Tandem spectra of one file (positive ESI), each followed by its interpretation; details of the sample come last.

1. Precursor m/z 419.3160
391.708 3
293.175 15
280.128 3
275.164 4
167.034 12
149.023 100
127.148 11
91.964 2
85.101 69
Likely Diisononyl phthalate, CC(C)CCCCCCOC(=O)c1ccccc1C(=O)OCCCCCCC(C)C or a close isomer (C26H42O4, [M+H]+). Class: Benzene and substituted derivatives. Confidence 0.85. Retention 10.0 min.
Fragment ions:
  85.101: C6H13+
  127.148: C9H19+
  149.023: C8H5O3+
  167.034: C8H7O4+
  293.175: C17H25O4+ (C9H18 lost)
Possible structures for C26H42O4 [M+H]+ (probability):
  Diisononyl phthalate, CC(C)CCCCCCOC(=O)c1ccccc1C(=O)OCCCCCCC(C)C 0.37
  Bis(3,5,5-trimethylhexyl) phthalate, CC(CCOC(=O)c1ccccc1C(=O)OCCC(C)CC(C)(C)C)CC(C)(C)C 0.08
  not listed 0.55

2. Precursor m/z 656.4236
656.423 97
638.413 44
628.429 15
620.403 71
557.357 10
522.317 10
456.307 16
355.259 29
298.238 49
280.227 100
Ion C32H58N5O9+, likely [M+H]+ of C32H57N5O9; structure open. Class: Peptidomimetics. A better scan would help confirm this. Confidence 0.89. Retention 10.1 min.
Fragment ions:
  280.227: C17H30NO2+
  298.238: C17H32NO3+
  355.259: C19H35N2O4+
  456.307: C23H42N3O6+
  522.317: C27H44N3O7+ (C5H14N2O2 lost)
  620.403: C32H54N5O7+ (2 H2O lost)
  628.429: C31H58N5O8+ (CO lost)
  638.413: C32H56N5O8+ (H2O lost)
  656.423: C32H58N5O9+ (precursor)

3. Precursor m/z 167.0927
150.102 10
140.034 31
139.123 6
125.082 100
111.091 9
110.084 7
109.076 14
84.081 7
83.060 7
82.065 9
Ion C7H11N4O+, likely [M+H]+ of C7H10N4O; structure open. Confidence 0.88. Retention 10.2 min.
Fragment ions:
  82.065: C5H8N+ (C2H3N3O lost)
  83.060: C4H7N2+ (C3H4N2O lost)
  84.081: C5H10N+ (C2HN3O lost)
  109.076: C6H9N2+ (CH2N2O lost)
  111.091: C6H11N2+ (CN2O lost)
  125.082: C5H9N4+ (C2H2O lost)
Possible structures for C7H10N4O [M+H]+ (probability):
  CC(=O)Nc1nnc(C)c(C)n1 (in silico) 0.12
  N-(4-amino-2-methylpyrimidin-5-yl)acetamide, CC(=O)Nc1cnc(C)nc1N 0.04
  CC(=O)Nc1ncc(C)c(N)n1 (in silico) 0.03
  not listed 0.81

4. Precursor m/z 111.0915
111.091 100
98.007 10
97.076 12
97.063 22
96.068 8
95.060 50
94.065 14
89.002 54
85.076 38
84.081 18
Tentative composition C6H11N2+. Confidence 0.88. Retention 10.0 min.
Fragment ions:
  84.081: C5H10N+ (HCN lost)
  85.076: C4H9N2+ (C2H2 lost)
  94.065: C6H8N+ (NH3 lost)
  95.060: C5H7N2+ (CH4 lost)
  97.076: C5H9N2+ (CH2 lost)
  111.091: C6H11N2+ (precursor)

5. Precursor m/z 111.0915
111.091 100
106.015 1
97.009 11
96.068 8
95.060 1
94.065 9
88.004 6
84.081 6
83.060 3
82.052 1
Ion formula C6H11N2+; adduct and structure open. Confidence 0.99. Retention 10.0 min.
Fragment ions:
  83.060: C4H7N2+ (C2H4 lost)
  84.081: C5H10N+ (HCN lost)
  94.065: C6H8N+ (NH3 lost)
  95.060: C5H7N2+ (CH4 lost)
  111.091: C6H11N2+ (precursor)

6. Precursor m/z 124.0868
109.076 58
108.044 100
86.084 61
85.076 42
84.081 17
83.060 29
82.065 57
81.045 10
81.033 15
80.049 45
Ion formula C6H10N3+; adduct and structure open. Retention 10.0 min.

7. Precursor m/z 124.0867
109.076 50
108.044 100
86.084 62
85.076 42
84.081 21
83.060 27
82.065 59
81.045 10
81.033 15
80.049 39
Ion formula C6H10N3+; adduct and structure open. Retention 9.9 min.

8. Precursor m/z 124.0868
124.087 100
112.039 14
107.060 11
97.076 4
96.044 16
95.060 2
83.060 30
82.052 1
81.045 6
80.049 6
Ion formula C6H10N3+; adduct and structure open. A better scan would help confirm this. Confidence 0.98. Retention 10.0 min.
Fragment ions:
  80.049: C5H6N+ (CH4N2 lost)
  81.045: C4H5N2+ (C2H5N lost)
  83.060: C4H7N2+ (C2H3N lost)
  95.060: C5H7N2+ (CH3N lost)
  97.076: C5H9N2+ (HCN lost)
  107.060: C6H7N2+ (NH3 lost)
  124.087: C6H10N3+ (precursor)

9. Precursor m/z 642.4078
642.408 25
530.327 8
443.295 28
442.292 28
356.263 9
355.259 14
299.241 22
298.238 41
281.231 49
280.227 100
Tentative composition C31H56N5O9+. Confidence 0.81. Retention 10.1 min.
Fragment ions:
  280.227: C17H30NO2+
  298.238: C17H32NO3+
  355.259: C19H35N2O4+
  443.295: C19H43N2O9+ (C12H13N3 lost)
  642.408: C31H56N5O9+ (precursor)
Possible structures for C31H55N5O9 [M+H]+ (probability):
  CCCCCCC1OC(=O)CNC(=O)C(C(C)O)NC(=O)C(CO)NC(=O)C(CCC)NC(=O)C(CC(C)C)N(C)C(=O)C1C 0.14
  CCCCCCC1OC(=O)CNC(=O)C(C(C)O)NC(=O)C(CO)NC(=O)C(C(C)CC)NC(=O)C(CC(C)C)NC(=O)C1C 0.08
  CCCCCCC1OC(=O)CN=C(O)C(C(C)O)N=C(O)C(CO)N=C(O)C(C(C)C)N=C(O)C(CC(C)C)N(C)C(=O)C1C 0.04
  not listed 0.74

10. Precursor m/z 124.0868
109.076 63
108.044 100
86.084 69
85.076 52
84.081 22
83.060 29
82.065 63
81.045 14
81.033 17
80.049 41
Ion formula C6H10N3+; adduct and structure open. Retention 10.1 min.

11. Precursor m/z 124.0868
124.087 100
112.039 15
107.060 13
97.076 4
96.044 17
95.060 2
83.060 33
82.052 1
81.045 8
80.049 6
Ion formula C6H10N3+; adduct and structure open. A better scan would help confirm this. Confidence 0.98. Retention 10.1 min.
Fragment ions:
  80.049: C5H6N+ (CH4N2 lost)
  81.045: C4H5N2+ (C2H5N lost)
  83.060: C4H7N2+ (C2H3N lost)
  95.060: C5H7N2+ (CH3N lost)
  97.076: C5H9N2+ (HCN lost)
  107.060: C6H7N2+ (NH3 lost)
  124.087: C6H10N3+ (precursor)

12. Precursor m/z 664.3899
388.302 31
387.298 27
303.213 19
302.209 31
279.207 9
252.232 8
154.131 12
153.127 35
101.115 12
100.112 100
Tentative composition C31H55N5NaO9+. This ion alone may not settle the call. Confidence 0.76. Retention 10.0 min.
Fragment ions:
  100.112: C6H14N+
  153.127: C10H17O+
  252.232: C16H30NO+
  302.209: C17H29NNaO2+
  387.298: C22H40N2NaO2+

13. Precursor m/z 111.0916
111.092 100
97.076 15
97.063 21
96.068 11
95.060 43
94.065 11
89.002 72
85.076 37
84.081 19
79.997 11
Tentative composition C6H11N2+. Confidence 0.88. Retention 10.0 min.
Fragment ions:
  84.081: C5H10N+ (HCN lost)
  85.076: C4H9N2+ (C2H2 lost)
  94.065: C6H8N+ (NH3 lost)
  95.060: C5H7N2+ (CH4 lost)
  97.076: C5H9N2+ (CH2 lost)
  111.092: C6H11N2+ (precursor)

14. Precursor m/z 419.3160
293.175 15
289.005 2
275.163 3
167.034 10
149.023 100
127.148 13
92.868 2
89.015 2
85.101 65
Likely Diisononyl phthalate, CC(C)CCCCCCOC(=O)c1ccccc1C(=O)OCCCCCCC(C)C or a close isomer (C26H42O4, [M+H]+). Class: Benzene and substituted derivatives. Confidence 0.85. Retention 10.1 min.
Fragment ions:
  85.101: C6H13+
  127.148: C9H19+
  149.023: C8H5O3+
  167.034: C8H7O4+
  293.175: C17H25O4+ (C9H18 lost)
Possible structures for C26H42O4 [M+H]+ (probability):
  Diisononyl phthalate, CC(C)CCCCCCOC(=O)c1ccccc1C(=O)OCCCCCCC(C)C 0.37
  Bis(3,5,5-trimethylhexyl) phthalate, CC(CCOC(=O)c1ccccc1C(=O)OCCC(C)CC(C)(C)C)CC(C)(C)C 0.08
  not listed 0.55

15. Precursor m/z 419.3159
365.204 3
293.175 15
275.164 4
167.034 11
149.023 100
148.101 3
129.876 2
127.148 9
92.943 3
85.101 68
Likely Diisononyl phthalate, CC(C)CCCCCCOC(=O)c1ccccc1C(=O)OCCCCCCC(C)C or a close isomer (C26H42O4, [M+H]+). Confidence 0.84. Retention 10.1 min.
Fragment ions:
  85.101: C6H13+
  127.148: C9H19+
  149.023: C8H5O3+
  167.034: C8H7O4+
  293.175: C17H25O4+ (C9H18 lost)
Possible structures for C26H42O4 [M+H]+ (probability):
  Diisononyl phthalate, CC(C)CCCCCCOC(=O)c1ccccc1C(=O)OCCCCCCC(C)C 0.36
  Bis(3,5,5-trimethylhexyl) phthalate, CC(CCOC(=O)c1ccccc1C(=O)OCCC(C)CC(C)(C)C)CC(C)(C)C 0.08
  not listed 0.56

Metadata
MS platform: Orbitrap Fusion
Method: positive mode, Orbitrap Fusion
Material: globomycin standard
Run type: standard
Data set: Globomycin standard mass spectrums positive and negative mode MS and MS/MS
